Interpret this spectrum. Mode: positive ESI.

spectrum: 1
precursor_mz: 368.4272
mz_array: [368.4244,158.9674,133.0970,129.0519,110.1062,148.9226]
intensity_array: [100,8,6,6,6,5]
Best ion formula, uncertain: C25H54N+. Elutes at 34.5 min.

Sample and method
Organism or sample type: Pseudomonas aeruginosa
Mass spectrometer: maXis
Preparation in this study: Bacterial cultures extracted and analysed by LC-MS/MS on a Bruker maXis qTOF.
Genotype: phzF2 transposon insertion mutant
Strain: PAO1 phzF2 transposon mutant
Treatment: pyocyanin
Data set: Paeruginosa PAO1 - PhzF2 metabolomics
Accession: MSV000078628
